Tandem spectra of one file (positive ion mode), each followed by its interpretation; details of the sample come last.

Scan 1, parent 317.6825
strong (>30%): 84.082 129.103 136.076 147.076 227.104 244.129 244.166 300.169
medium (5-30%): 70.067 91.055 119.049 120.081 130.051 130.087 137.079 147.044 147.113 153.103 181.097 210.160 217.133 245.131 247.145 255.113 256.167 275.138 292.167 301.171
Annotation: Small ions: 91.055 C7H7+, 84.082 C5H10N+. Elutes at 2.4 min.

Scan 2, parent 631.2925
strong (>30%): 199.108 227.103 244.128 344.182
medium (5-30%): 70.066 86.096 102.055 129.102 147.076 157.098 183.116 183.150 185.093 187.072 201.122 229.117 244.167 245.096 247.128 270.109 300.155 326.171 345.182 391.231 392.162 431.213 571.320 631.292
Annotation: C26H43N6O12+; most likely C26H42N6O12 as [M+H]+. No structure assigned. Elutes at 2.4 min.

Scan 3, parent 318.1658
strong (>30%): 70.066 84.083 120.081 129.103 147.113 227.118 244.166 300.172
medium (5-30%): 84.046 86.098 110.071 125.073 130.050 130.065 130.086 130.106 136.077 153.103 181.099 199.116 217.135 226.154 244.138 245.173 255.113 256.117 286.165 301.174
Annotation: Mass differences fit C2H2O3 to 244.166. Ion formula probably C13H24N3O6+. A better scan would help confirm this. Elutes at 2.4 min.

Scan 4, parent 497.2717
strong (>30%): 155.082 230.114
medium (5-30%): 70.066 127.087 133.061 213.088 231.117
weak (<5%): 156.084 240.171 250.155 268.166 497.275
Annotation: Tentatively CCC(C)C(NC(=O)C1CCCN1C(=O)CN)C(=O)N1CCCC1C(=O)NC(CC(N)=O)C(=O)O or a related isomer (C22H36N6O7, [M+H]+). Likely class: Polypeptides. Elutes at 2.4 min.
Ranked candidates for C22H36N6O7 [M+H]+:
- 0.30 CCC(C)C(NC(=O)C1CCCN1C(=O)CN)C(=O)N1CCCC1C(=O)NC(CC(N)=O)C(=O)O
- 0.10 CC(C)CC(NC(=O)C1CCCN1C(=O)CN)C(=O)N1CCCC1C(=O)NC(CC(N)=O)C(=O)O (in silico)
- 0.60 something else

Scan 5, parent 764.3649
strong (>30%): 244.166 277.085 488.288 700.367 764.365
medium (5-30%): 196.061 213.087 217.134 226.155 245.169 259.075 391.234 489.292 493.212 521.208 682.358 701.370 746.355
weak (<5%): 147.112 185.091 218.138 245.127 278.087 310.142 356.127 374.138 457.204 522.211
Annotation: Mass differences fit H2O to 746.355. C35H54N7O10S+; most likely C35H53N7O10S as [M+H]+. No structure assigned. Elutes at 2.5 min.
Ranked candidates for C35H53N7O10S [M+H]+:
- 0.23 CS(=O)CCC(NC(=O)C(N)CCC(=O)O)C(=O)N1CCCC1C(=O)NC(Cc1ccccc1)C(=O)N1CCCC1C(=O)NC(CCCCN)C(=O)O (in silico)
- 0.77 something else

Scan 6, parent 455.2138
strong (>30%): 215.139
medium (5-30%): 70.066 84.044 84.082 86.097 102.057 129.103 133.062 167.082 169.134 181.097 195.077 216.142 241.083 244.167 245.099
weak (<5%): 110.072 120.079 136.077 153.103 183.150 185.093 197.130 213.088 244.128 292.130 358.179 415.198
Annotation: Ion formula probably C20H31N4O8+. Elutes at 2.5 min.
Ranked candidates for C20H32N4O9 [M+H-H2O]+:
- 0.19 CC(C)C(NC(=O)C1CCCN1C(=O)C(CCC(=O)O)NC(=O)C(N)CCC(=O)O)C(=O)O (in silico)
- 0.81 something else

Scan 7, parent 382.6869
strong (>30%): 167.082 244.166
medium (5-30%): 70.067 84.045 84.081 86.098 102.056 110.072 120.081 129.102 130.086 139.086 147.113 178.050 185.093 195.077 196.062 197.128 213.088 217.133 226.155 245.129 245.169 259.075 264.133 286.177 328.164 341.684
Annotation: Small ions: 167.082 C8H11N2O2+, 147.113 C6H15N2O2+, 129.102 C6H13N2O+. Elutes at 2.5 min.

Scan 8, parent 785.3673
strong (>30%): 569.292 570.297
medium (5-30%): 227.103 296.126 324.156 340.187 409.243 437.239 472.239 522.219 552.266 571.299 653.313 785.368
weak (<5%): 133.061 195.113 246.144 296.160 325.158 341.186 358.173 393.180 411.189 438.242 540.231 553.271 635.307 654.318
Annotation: Ion formula probably C33H53N8O14+. Elutes at 2.5 min.

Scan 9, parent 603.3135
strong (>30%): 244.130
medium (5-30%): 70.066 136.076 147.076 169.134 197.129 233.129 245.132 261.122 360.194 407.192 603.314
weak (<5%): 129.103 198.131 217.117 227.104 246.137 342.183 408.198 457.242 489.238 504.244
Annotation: [M+H]+ of C29H42N6O8; probably CC(C)C(N)C(=O)N1CCCC1C(=O)NC(Cc1ccc(O)cc1)C(=O)N1CCCC1C(=O)NC(CCC(N)=O)C(=O)O or a near isomer. Elutes at 2.5 min.
Ranked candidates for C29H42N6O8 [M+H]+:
- 0.77 CC(C)C(N)C(=O)N1CCCC1C(=O)NC(Cc1ccc(O)cc1)C(=O)N1CCCC1C(=O)NC(CCC(N)=O)C(=O)O
- 0.23 something else

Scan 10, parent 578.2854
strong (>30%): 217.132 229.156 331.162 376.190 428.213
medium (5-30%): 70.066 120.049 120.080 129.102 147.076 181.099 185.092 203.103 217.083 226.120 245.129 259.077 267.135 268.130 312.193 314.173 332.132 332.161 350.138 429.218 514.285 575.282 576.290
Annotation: Ion formula probably C24H44N5O9S+. Elutes at 2.5 min.

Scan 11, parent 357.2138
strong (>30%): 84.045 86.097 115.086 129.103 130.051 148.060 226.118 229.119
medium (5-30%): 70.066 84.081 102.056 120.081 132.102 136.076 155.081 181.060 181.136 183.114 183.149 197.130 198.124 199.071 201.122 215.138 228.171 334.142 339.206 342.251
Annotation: Mass differences fit C5H7NO3 to 228.171. C16H29N4O5+; most likely C16H28N4O5 as [M+H]+. No structure assigned. Elutes at 2.6 min.

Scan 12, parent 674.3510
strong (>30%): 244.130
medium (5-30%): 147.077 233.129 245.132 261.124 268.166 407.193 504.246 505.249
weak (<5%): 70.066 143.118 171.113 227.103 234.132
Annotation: Tentatively CC(N)C(=O)NC(C(=O)N1CCCC1C(=O)NC(Cc1ccc(O)cc1)C(=O)N1CCCC1C(=O)NC(CCC(N)=O)C(=O)O)C(C)C or a related isomer (C32H47N7O9, [M+H]+). Elutes at 2.6 min.
Ranked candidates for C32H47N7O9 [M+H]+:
- 0.51 CC(N)C(=O)NC(C(=O)N1CCCC1C(=O)NC(Cc1ccc(O)cc1)C(=O)N1CCCC1C(=O)NC(CCC(N)=O)C(=O)O)C(C)C
- 0.49 something else

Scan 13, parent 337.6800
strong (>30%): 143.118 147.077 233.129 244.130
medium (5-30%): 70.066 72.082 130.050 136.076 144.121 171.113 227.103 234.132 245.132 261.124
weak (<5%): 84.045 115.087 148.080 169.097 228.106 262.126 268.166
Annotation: Small ions: 136.076 C8H10NO+, 130.050 C5H8NO3+. Elutes at 2.6 min.

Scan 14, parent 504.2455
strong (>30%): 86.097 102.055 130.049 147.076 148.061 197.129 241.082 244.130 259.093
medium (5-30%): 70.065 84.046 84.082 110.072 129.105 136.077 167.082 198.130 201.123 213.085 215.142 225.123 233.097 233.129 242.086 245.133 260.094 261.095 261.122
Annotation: Small ions: 147.076 C5H11N2O3+, 102.055 C4H8NO2+, 86.097 C5H12N+. Elutes at 2.6 min.

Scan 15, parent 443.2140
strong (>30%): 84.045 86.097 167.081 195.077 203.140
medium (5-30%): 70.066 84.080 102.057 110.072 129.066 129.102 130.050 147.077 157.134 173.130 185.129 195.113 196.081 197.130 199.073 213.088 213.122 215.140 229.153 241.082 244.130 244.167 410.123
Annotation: Ion formula probably C19H31N4O8+. A better scan would help confirm this. Elutes at 2.6 min.

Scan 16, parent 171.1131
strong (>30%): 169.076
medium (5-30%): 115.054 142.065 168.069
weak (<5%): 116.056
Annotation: Ion formula probably C8H15N2O2+. Some main peaks are unassigned, so the spectrum may be mixed. Elutes at 2.6 min.

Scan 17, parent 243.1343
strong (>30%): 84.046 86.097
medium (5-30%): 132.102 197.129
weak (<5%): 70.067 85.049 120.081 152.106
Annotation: Composition C11H19N2O4+; not identified further. A better scan would help confirm this. Elutes at 2.6 min.

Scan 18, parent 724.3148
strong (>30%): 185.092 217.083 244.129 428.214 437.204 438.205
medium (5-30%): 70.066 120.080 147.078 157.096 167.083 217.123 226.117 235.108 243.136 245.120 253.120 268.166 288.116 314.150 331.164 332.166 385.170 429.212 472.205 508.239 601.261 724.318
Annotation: C31H46N7O13+; most likely C31H45N7O13 as [M+H]+. No structure assigned. Elutes at 2.7 min.
Ranked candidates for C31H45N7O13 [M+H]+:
- 0.16 CC(NC(=O)C(CCC(=O)O)NC(=O)C(N)CO)C(=O)N1CCCC1C(=O)NC(CO)C(=O)NC(Cc1ccccc1)C(=O)NC(CO)C(=O)O (in silico)
- 0.04 CC(NC(=O)C(CO)NC(=O)C(N)CCC(=O)O)C(=O)N1CCCC1C(=O)NC(CO)C(=O)NC(Cc1ccccc1)C(=O)NC(CO)C(=O)O (in silico)
- 0.80 something else

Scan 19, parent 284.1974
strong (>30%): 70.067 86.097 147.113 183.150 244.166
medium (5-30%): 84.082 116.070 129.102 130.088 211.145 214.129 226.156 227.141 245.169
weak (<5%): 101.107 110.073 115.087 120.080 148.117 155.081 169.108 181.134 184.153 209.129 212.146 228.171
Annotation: C14H26N3O3+; most likely C14H25N3O3 as [M+H]+. No structure assigned. Elutes at 2.7 min.

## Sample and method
Organism or sample type: Escherichia coli
Mass spectrometer: impact HD
Preparation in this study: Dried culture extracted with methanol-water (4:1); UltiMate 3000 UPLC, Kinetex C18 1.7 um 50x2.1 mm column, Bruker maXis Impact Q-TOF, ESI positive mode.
Extract: methanol-water (4:1)
Strain: BL21
Genotype: carries pCap05 vector with Akkermansia BGC
Project: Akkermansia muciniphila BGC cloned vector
Tags: Gut microbiome, Akkermansia muciniphila
